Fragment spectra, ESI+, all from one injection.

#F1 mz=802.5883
89.0598|21 [C4H9O2+]; 133.0859|12 [C6H13O3+]; 177.1123|3; 184.0734|6; 283.2628|100 [C18H35O2+]
284.2661|8
What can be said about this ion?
Likely CCCCCCCCCCCCCCCC(=O)OCCOCCOCCOCCOCCOCCOCCOCCOCCOCCOCCOCCO or a close isomer (C40H80O14, [M+NH4]+). Class: Fatty Acyls. It comes off at 391 s.
Structure candidates for C40H80O14 [M+NH4]+, most likely first: CCCCCCCCCCCCCCCC(=O)OCCOCCOCCOCCOCCOCCOCCOCCOCCOCCOCCOCCO, p=72%; not listed, p=28%

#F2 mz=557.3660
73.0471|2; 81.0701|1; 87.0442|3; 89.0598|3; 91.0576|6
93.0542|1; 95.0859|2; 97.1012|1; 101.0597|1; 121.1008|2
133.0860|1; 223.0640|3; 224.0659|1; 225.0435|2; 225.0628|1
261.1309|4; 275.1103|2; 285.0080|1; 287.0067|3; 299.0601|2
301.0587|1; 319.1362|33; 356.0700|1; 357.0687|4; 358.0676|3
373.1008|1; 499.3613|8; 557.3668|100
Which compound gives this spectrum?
By mass alone: 121.1008 C9H13+, 95.0859 C7H11+, 89.0598 C4H9O2+, 87.0442 C4H7O2+. It comes off at 396 s.

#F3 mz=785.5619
86.0965|2; 87.0442|3; 89.0598|18 [C4H9O2+]; 133.0858|10 [C6H13O3+]; 177.1120|2
184.0734|17 [C9H12O4+•]; 283.2628|100 [C18H35O2+]; 284.2661|8
Annotation?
Likely CCCCCCCCCCCCCCCC(=O)OCCOCCOCCOCCOCCOCCOCCOCCOCCOCCOCCOCCO or a close isomer (C40H80O14, [M+H]+). It comes off at 390 s.
Structure candidates for C40H80O14 [M+H]+, most likely first: CCCCCCCCCCCCCCCC(=O)OCCOCCOCCOCCOCCOCCOCCOCCOCCOCCOCCOCCO, p=72%; not listed, p=28%

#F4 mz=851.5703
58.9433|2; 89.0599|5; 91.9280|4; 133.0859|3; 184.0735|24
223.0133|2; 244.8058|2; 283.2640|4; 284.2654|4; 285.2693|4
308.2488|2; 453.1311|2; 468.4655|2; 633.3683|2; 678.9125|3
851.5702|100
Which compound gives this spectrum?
By mass alone: 133.0859 C6H13O3+, 89.0599 C4H9O2+. Possible markers: 89.0599 (polyethylene glycol unit). It comes off at 389 s.

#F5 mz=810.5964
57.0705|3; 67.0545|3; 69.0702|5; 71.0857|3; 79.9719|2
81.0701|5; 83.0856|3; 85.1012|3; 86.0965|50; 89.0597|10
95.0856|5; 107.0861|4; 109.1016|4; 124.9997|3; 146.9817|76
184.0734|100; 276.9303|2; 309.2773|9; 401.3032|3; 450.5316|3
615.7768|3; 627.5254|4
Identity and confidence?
By mass alone: 89.0597 C4H9O2+, 86.0965 C5H12N+, 81.0701 C6H9+. It comes off at 398 s.

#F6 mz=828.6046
67.0546|2; 69.0702|3; 81.0699|3; 83.0857|3; 87.0441|4
89.0598|29 [C4H9O2+]; 95.0858|4; 97.1012|2; 109.1011|2; 133.0860|16 [C6H13O3+]
177.1120|4 [C8H17O4+]; 184.0733|16 [C9H12O4+•]; 309.2783|100 [C20H37O2+]; 310.2809|8
Best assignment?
Tentatively CCCCCCCCC=CCCCCCCCC(=O)OCCOCCOCCOCCOCCOCCOCCOCCOCCOCCOCCOCCO or a related isomer (C42H82O14, [M+NH4]+). It comes off at 397 s.
Structure candidates for C42H82O14 [M+NH4]+, most likely first: CCCCCCCCC=CCCCCCCCC(=O)OCCOCCOCCOCCOCCOCCOCCOCCOCCOCCOCCOCCO, p=68%; not listed, p=32%

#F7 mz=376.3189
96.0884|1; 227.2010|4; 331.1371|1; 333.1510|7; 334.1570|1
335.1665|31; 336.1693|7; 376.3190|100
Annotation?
Composition C22H43NNaO2+; not identified further. Another ion of the same compound would help confirm this. It comes off at 387 s.

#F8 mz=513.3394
57.0702|1; 85.1015|1; 89.0598|6 [C4H9O2+]; 91.9290|1; 133.0859|2 [C6H13O3+]
231.0833|1; 275.1100|21 [C10H20NaO7+]; 455.3322|3; 513.3407|100 [C26H50NaO8+ precursor]
What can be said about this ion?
Likely CCCCCCCCCCCCCCCC(=O)OCCOCCOCCOCCOCC(=O)O or a close isomer (C26H50O8, [M+Na]+). It comes off at 395 s.
Structure candidates for C26H50O8 [M+Na]+, most likely first: CCCCCCCCCCCCCCCC(=O)OCCOCCOCCOCCOCC(=O)O, p=75%; not listed, p=25%

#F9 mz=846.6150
87.0441|3; 89.0597|24 [C4H9O2+]; 133.0859|14 [C6H13O3+]; 177.1122|3; 283.2628|100 [C18H35O2+]
284.2661|7
Which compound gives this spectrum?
Likely CCCCCCCCCCCCCCCC(=O)OCCOCCOCCOCCOCCOCCOCCOCCOCCOCCOCCOCCOCCO or a close isomer (C42H84O15, [M+NH4]+). Class: Fatty Acyls. It comes off at 389 s.
Structure candidates for C42H84O15 [M+NH4]+, most likely first: CCCCCCCCCCCCCCCC(=O)OCCOCCOCCOCCOCCOCCOCCOCCOCCOCCOCCOCCOCCO, p=74%; not listed, p=26%

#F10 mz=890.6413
87.0441|4; 89.0598|24 [C4H9O2+]; 133.0859|13 [C6H13O3+]; 177.1122|3; 283.2628|100 [C18H35O2+]
284.2660|8
What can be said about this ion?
Likely CCCCCCCCCCCCCCCC(=O)OCCOCCOCCOCCOCCOCCOCCOCCOCCOCCOCCOCCOCCOCCO or a close isomer (C44H88O16, [M+NH4]+). It comes off at 388 s.
Structure candidates for C44H88O16 [M+NH4]+, most likely first: CCCCCCCCCCCCCCCC(=O)OCCOCCOCCOCCOCCOCCOCCOCCOCCOCCOCCOCCOCCOCCO, p=73%; not listed, p=27%

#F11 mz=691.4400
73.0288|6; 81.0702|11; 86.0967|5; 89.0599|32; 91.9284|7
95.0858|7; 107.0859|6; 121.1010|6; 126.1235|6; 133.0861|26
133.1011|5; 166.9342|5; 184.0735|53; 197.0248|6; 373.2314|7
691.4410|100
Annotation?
By mass alone: 133.1011 C10H13+, 133.0861 C6H13O3+, 121.1010 C9H13+, 107.0859 C8H11+, 95.0858 C7H11+, 89.0599 C4H9O2+, 86.0967 C5H12N+, 81.0702 C6H9+, 73.0288 C3H5O2+. Possible markers: 133.0861 (polyethylene glycol unit), 89.0599 (polyethylene glycol unit). It comes off at 392 s.

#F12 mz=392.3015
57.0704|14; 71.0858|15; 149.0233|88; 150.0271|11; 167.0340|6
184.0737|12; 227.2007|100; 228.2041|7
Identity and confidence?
By mass alone: 71.0858 C5H11+, 57.0704 C4H9+. It comes off at 387 s.

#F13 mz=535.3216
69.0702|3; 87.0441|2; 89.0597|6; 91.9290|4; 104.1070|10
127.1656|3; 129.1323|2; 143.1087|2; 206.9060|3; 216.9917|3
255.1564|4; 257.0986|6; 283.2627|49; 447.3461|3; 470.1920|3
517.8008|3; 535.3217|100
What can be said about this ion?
By mass alone: 104.1070 C5H14NO+, 89.0597 C4H9O2+, 87.0441 C4H7O2+, 69.0702 C5H9+. Possible markers: 104.1070 (choline). It comes off at 398 s.

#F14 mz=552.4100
57.0704|2; 86.0966|6; 89.0599|2; 104.1070|20; 143.1068|5 [C8H15O2+]
171.1380|100 [C10H19O2+]; 172.1409|6; 184.0735|28 [C9H12O4+•]; 199.1695|5 [C12H23O2+]; 283.2629|4 [C18H35O2+]
Which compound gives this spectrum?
Ion formula probably C28H58NO9+. Another ion of the same compound would help confirm this. It comes off at 392 s.

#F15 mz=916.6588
57.0340|2; 69.0702|3; 81.0701|4 [C6H9+]; 83.0858|4 [C6H11+]; 87.0442|4
89.0597|38 [C4H9O2+]; 95.0856|5 [C7H11+]; 133.0859|19 [C6H13O3+]; 177.1125|4 [C8H17O4+]; 309.2782|100 [C20H37O2+]
310.2825|6; 353.3056|4
Annotation?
Likely CCCCCCCCC=CCCCCCCCC(=O)OCCOCCOCCOCCOCCOCCOCCOCCOCCOCCOCCOCCOCCOCCO or a close isomer (C46H90O16, [M+NH4]+). It comes off at 394 s.
Structure candidates for C46H90O16 [M+NH4]+, most likely first: CCCCCCCCC=CCCCCCCCC(=O)OCCOCCOCCOCCOCCOCCOCCOCCOCCOCCOCCOCCOCCOCCO, p=74%; not listed, p=26%

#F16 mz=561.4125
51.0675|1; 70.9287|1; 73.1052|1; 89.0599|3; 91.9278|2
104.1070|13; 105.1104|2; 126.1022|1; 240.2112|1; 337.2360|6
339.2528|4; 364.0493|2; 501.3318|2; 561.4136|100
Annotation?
By mass alone: 126.1022 C6H12N3+, 104.1070 C5H14NO+, 89.0599 C4H9O2+. Possible markers: 104.1070 (choline), 89.0599 (polyethylene glycol unit). It comes off at 395 s.

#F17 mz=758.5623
89.0598|18 [C4H9O2+]; 133.0859|11 [C6H13O3+]; 177.1122|3; 184.0733|3; 283.2628|100 [C18H35O2+]
284.2660|8
Identity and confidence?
Tentatively CCCCCCCCCCCCCCCC(=O)OCCOCCOCCOCCOCCOCCOCCOCCOCCOCCOCCO or a related isomer (C38H76O13, [M+NH4]+). It comes off at 392 s.
Structure candidates for C38H76O13 [M+NH4]+, most likely first: CCCCCCCCCCCCCCCC(=O)OCCOCCOCCOCCOCCOCCOCCOCCOCCOCCOCCO, p=68%; not listed, p=32%

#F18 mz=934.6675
87.0440|4; 89.0597|23 [C4H9O2+]; 133.0859|14 [C6H13O3+]; 177.1121|3; 283.2627|100 [C18H35O2+]
284.2659|6
Identity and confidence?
Likely CCCCCCCCCCCCCCCC(=O)OCCOCCOCCOCCOCCOCCOCCOCCOCCOCCOCCOCCOCCOCCOCCO or a close isomer (C46H92O17, [M+NH4]+). Class: Fatty Acyls. It comes off at 387 s.
Structure candidates for C46H92O17 [M+NH4]+, most likely first: CCCCCCCCCCCCCCCC(=O)OCCOCCOCCOCCOCCOCCOCCOCCOCCOCCOCCOCCOCCOCCOCCO, p=71%; not listed, p=29%

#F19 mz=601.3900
57.0707|1 [C4H9+]; 72.8829|1; 73.0287|2 [C3H5O2+]; 80.0546|2; 81.0699|1 [C6H9+]
89.0598|5 [C4H9O2+]; 89.9457|1; 101.0592|2 [C5H9O2+]; 104.1068|3; 126.8887|1
133.0858|2 [C6H13O3+]; 138.0562|1; 300.1577|2; 305.1578|3 [C12H26NaO7+]; 363.1632|18 [C14H28NaO9+]
364.1675|2; 543.3878|12; 601.3931|100 [C30H58NaO10+ precursor]
What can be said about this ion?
Tentatively CCCCCCCCCCCCCCCC(=O)OCCOCCOCCOCCOCCOCCOCC(=O)O or a related isomer (C30H58O10, [M+Na]+). It comes off at 394 s.
Structure candidates for C30H58O10 [M+Na]+, most likely first: CCCCCCCCCCCCCCCC(=O)OCCOCCOCCOCCOCCOCCOCC(=O)O, p=68%; not listed, p=32%

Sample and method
Organism or sample type: Homo sapiens
Acquired on: Q Exactive
Preparation in this study: DDA LC-MS/MS on Q Exactive; plasma (NIST SRM 1950) alone or spiked with PEG or swab extract.
Material: plasma (NIST SRM 1950)
Method: DDA, Q Exactive
Treatment: spiked with swab extract
Study: KendrickMassFilter EvaluationDataset PUBLIC
Accession: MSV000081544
